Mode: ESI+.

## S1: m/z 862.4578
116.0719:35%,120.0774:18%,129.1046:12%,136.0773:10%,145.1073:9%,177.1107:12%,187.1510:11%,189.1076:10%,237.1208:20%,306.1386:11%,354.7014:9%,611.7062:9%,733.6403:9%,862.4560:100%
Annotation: Fragments with one fitting formula: 145.1073 C5H13N4O+, 116.0719 C5H10NO2+. Formula: undetermined. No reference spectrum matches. Observed at 6.9 min.

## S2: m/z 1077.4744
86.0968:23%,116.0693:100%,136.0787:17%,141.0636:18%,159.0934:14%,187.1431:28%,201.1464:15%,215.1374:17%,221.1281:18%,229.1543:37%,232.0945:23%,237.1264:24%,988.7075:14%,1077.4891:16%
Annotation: Fragments with one fitting formula: 86.0968 C5H12N+. Formula: undetermined. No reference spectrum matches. Observed at 7.0 min.

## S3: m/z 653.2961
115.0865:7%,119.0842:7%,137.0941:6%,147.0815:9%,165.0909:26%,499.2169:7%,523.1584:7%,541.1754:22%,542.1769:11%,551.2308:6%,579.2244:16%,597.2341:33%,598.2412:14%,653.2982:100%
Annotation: Losses from the precursor: C4H8 to 597.2341. Fragments with one fitting formula: 115.0865 C5H11N2O+. Formula: undetermined. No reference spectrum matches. Observed at 9.8 min.

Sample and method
Source: Solanum tuberosum
Instrument: maXis Impact
This injection: strain: Mountain Rose; flesh color: Red; treatment: Steamed; method: C18 reversed-phase, positive polarity, maXis Impact; material: potato tuber
Data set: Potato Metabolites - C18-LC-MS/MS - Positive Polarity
Tags: Potato metabolites
